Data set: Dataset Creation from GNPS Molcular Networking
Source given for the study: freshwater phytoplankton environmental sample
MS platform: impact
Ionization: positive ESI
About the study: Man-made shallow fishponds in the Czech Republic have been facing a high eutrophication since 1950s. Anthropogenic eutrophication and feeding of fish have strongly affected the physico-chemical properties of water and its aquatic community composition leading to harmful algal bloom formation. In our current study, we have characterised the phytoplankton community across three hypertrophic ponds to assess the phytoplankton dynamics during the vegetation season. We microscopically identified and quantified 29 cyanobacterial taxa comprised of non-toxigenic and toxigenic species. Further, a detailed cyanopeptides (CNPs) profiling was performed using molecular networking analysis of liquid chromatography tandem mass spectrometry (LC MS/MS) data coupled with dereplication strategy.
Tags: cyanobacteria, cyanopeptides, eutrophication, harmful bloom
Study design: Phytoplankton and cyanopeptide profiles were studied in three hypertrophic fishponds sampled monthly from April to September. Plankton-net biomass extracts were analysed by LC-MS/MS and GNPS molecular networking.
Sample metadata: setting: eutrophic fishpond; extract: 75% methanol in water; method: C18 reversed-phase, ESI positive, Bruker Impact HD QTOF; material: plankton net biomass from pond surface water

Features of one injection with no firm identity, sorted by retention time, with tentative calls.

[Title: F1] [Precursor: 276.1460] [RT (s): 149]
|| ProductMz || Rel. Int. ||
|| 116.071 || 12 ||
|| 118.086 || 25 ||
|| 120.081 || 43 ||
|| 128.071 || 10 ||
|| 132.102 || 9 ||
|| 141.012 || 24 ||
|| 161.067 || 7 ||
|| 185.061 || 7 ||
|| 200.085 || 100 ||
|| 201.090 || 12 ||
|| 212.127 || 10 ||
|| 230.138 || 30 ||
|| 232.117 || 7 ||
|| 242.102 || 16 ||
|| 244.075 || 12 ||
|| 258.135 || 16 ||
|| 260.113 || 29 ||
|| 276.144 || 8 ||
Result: Ion formula probably C12H22NO6+. The call may need more than this one scan.
Annotated peaks: m/z 116.071 C5H10NO2+; m/z 118.086 C5H12NO2+; m/z 120.081 C8H10N+; m/z 128.071 C6H10NO2+; m/z 132.102 C6H14NO2+; m/z 212.127 C11H18NO3+; m/z 230.138 C11H20NO4+; m/z 232.117 C10H18NO5+; m/z 242.102 C11H16NO5+; m/z 258.135 C12H20NO5+; m/z 260.113 C11H18NO6+; m/z 276.144 precursor

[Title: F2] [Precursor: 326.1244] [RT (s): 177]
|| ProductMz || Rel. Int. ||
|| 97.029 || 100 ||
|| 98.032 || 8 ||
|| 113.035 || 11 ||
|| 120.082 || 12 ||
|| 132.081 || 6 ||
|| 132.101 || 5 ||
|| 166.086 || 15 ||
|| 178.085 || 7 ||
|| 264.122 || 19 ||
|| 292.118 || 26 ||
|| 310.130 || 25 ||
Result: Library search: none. Candidate ion formulas, none certain: C15H20NO7+, score 0.82. Under C15H20NO7+: fragments: 264.122 C14H18NO4+, 178.085 C10H12NO2+, 166.086 C9H12NO2+, 132.101 C6H14NO2+, 132.081 C9H10N+, 120.082 C8H10N+, 97.029 C5H5O2+.

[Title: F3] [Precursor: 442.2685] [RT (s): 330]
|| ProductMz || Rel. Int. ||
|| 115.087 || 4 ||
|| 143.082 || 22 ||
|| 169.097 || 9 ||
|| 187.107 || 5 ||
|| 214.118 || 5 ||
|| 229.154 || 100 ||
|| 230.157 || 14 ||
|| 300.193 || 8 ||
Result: Likely formula C20H35N5O6 ([M+H]+, ion C20H36N5O6+). Class: Polypeptides.
Ranked candidates for C20H35N5O6 [M+H]+: CC(C)CC(NC(=O)C1CCCN1C(=O)C(C)NC(=O)C(C)NC(=O)C(C)N)C(=O)O (in silico) (9%); CCC(C)C(NC(=O)C1CCCN1C(=O)C(C)NC(=O)C(C)NC(=O)C(C)N)C(=O)O (in silico) (4%); not listed (87%)
Annotated peaks: m/z 115.087 C5H11N2O+; m/z 143.082 C6H11N2O2+; m/z 169.097 C8H13N2O2+; m/z 187.107 C8H15N2O3+; m/z 214.118 C9H16N3O3+; m/z 229.154 C11H21N2O3+; m/z 300.193 C14H26N3O4+

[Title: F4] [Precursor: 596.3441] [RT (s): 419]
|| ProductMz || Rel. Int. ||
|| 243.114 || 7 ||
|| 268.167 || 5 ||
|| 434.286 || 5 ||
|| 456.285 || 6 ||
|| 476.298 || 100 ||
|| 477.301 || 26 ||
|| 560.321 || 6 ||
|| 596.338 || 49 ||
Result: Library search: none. Candidate ion formulas, none certain: C29H51NNaO10+, score 0.08.

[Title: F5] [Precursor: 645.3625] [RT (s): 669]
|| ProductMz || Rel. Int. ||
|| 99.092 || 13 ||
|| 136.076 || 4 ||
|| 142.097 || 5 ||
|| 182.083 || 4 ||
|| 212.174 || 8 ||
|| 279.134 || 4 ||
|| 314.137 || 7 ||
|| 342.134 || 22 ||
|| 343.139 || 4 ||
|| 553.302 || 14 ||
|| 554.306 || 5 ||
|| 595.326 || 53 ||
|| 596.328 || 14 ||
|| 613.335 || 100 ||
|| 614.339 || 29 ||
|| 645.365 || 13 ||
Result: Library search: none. No confident formula. Losses from the precursor: CH4O to 613.335. By mass alone: 99.092 C5H11N2+.

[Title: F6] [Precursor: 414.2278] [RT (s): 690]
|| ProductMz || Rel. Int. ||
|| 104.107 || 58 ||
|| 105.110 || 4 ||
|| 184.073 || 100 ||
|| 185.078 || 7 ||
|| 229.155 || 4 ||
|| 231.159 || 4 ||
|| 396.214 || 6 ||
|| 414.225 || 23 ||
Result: Tentatively the lipid LPC 9:0;O (C17H36NO8P, [M+H]+).
Annotated peaks: m/z 104.107 C5H14NO+; m/z 231.159 C12H23O4+; m/z 396.214 C17H35NO7P+; m/z 414.225 precursor

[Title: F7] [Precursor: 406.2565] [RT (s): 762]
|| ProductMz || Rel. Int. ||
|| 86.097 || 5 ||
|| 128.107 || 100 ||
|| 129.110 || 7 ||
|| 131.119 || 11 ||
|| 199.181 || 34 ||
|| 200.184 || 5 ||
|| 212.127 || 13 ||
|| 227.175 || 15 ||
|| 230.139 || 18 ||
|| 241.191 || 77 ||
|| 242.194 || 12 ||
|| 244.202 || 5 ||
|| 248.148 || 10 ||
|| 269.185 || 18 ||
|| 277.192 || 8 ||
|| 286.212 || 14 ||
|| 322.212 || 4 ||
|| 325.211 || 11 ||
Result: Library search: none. Candidate ion formulas, none certain: C18H36N3O7+, score 0.13. By mass alone: 131.119 C6H15N2O+, 86.097 C5H12N+.

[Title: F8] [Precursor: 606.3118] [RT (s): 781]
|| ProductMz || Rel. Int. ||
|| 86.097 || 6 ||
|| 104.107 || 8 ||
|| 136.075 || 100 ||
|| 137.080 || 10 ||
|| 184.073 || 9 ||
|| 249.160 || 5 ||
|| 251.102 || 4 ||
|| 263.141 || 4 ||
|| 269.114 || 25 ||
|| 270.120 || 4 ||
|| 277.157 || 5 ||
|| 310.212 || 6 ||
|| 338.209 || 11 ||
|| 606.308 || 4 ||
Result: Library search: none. No confident formula. By mass alone: 104.107 C5H14NO+, 86.097 C5H12N+.
